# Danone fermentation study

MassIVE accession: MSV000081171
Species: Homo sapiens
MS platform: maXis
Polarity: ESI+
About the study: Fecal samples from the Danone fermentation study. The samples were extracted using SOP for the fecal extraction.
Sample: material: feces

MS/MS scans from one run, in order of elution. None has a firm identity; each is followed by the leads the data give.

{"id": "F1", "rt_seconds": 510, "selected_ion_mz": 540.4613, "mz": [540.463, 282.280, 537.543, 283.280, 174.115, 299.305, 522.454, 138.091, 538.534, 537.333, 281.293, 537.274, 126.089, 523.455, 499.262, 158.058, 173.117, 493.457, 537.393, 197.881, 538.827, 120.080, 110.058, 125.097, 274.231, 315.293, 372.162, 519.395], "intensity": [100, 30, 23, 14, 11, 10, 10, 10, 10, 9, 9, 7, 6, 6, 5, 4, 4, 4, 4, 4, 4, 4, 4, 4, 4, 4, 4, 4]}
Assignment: Tentative composition C32H62NO5+. This scan alone may not settle the call.

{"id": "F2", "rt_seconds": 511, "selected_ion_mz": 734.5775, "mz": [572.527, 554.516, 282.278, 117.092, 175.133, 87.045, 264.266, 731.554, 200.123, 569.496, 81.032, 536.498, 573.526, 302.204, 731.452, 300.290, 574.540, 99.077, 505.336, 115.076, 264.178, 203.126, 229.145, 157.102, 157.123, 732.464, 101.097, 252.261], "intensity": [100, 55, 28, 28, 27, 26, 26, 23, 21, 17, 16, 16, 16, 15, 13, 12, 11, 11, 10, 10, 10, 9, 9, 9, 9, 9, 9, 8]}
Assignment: Ion formula C40H80NO10+; adduct and structure open.

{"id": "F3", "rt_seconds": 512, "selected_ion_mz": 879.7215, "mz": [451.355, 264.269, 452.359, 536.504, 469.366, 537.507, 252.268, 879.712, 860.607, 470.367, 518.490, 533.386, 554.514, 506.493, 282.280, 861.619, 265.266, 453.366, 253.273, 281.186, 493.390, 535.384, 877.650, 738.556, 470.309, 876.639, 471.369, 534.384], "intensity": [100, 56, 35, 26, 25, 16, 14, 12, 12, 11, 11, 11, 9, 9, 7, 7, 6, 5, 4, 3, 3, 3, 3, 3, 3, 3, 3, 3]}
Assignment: Tentative composition C58H96NaO4+.

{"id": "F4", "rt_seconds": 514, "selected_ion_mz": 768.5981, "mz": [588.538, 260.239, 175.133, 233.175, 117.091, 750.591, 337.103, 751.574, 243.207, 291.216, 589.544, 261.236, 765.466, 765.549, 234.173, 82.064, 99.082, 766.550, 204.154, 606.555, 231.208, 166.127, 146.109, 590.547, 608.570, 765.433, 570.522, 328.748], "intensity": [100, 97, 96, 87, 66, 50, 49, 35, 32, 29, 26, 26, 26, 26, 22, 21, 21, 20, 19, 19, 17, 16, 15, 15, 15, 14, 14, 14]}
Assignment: Tentative composition C44H82NO9+.

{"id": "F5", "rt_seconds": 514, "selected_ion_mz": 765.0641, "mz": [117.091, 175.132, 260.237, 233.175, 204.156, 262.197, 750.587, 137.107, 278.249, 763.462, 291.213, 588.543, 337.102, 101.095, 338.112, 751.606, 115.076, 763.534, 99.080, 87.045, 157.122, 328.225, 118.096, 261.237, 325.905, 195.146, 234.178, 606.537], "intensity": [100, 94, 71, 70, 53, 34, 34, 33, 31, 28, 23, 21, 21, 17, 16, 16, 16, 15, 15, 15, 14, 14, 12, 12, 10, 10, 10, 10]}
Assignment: Low-mass fragments fit 157.122 C9H17O2+, 137.107 C8H13N2+, 117.091 C6H13O2+.

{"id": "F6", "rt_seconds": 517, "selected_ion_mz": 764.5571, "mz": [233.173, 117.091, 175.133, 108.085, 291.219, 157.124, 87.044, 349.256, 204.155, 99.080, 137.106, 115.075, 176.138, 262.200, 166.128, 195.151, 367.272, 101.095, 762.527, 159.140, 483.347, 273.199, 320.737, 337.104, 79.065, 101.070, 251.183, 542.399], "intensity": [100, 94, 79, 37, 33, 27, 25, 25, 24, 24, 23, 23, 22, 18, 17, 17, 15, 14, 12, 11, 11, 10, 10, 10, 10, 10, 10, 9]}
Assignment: Tentatively the lipid PC 36:4 (C44H80NO8P, [M+H-H2O]+). This scan alone may not settle the call.

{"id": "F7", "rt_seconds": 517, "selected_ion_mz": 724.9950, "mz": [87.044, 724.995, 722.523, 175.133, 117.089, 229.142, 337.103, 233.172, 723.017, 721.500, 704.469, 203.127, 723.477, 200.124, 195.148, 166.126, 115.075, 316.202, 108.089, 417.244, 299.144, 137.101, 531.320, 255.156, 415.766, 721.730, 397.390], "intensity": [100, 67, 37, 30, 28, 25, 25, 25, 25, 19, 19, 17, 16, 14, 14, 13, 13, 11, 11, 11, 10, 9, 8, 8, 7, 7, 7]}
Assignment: Low-mass fragments fit 115.075 C6H11O2+, 87.044 C4H7O2+.

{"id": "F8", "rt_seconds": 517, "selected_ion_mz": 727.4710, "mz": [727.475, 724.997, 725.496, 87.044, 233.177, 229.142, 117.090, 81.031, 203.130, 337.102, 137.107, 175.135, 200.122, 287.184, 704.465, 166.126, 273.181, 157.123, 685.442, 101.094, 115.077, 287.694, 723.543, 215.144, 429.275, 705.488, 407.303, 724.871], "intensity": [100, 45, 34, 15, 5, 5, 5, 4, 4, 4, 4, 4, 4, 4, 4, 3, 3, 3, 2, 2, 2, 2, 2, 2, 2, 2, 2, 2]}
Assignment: Low-mass fragments fit 137.107 C8H13N2+, 87.044 C4H7O2+.

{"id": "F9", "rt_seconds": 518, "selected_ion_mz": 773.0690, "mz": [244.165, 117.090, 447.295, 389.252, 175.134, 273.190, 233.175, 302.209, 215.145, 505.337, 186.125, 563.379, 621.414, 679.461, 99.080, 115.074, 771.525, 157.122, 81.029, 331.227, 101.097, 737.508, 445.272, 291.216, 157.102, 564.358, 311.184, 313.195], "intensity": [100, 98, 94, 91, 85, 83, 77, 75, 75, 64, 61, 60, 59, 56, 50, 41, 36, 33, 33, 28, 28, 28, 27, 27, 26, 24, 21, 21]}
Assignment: Low-mass fragments fit 157.122 C9H17O2+, 99.080 C6H11O+.

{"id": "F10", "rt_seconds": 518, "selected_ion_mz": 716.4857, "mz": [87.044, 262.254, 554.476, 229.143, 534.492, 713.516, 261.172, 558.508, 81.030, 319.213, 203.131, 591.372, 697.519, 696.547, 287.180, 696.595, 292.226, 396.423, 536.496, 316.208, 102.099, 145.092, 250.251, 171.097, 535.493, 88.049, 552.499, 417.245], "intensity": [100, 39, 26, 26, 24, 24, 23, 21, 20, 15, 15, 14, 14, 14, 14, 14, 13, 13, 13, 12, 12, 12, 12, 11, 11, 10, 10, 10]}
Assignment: Tentatively the lipid PS 32:1 (C38H72NO10P, [M+H-H2O]+).

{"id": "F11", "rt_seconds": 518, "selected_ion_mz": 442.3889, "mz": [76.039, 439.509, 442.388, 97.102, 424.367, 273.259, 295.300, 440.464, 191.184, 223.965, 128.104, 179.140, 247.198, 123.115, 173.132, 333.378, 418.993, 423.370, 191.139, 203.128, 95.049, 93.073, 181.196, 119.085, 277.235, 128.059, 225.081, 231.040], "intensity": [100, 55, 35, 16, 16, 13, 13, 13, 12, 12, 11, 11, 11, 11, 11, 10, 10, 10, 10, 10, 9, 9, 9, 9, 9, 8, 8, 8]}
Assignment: Tentative composition C26H52NO4+.

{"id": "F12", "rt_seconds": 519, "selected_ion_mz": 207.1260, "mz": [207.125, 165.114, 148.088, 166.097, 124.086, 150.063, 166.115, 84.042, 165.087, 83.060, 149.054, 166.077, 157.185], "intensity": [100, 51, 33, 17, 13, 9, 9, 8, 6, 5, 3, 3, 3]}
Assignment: Precursor loses C2H2O to 165.114.

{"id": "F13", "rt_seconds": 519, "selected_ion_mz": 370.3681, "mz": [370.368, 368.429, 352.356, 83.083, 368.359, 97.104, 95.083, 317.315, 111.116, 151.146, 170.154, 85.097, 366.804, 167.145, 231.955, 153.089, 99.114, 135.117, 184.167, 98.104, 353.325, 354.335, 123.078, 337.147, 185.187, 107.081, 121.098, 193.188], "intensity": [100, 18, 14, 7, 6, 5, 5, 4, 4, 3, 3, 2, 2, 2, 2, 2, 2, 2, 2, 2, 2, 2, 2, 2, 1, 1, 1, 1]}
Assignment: Precursor loses H2O to 352.356. Tentative composition C23H48NO2+.

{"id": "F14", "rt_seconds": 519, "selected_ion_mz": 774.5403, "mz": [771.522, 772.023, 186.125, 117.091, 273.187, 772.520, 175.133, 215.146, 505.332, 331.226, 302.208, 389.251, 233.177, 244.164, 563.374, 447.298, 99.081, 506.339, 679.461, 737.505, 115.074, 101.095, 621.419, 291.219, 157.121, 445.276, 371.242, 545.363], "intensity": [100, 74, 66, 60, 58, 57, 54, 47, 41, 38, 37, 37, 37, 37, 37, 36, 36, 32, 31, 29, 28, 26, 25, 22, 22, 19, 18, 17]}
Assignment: Low-mass fragments fit 99.081 C6H11O+.

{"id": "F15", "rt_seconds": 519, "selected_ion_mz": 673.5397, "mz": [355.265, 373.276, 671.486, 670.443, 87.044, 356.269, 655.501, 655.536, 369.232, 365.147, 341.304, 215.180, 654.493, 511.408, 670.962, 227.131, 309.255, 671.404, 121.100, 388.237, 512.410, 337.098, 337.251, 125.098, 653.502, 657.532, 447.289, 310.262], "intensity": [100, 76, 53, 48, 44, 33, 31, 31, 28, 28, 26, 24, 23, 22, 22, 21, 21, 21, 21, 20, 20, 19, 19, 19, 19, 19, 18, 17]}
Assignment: Ion formula C42H73O6+; adduct and structure open. This scan alone may not settle the call.
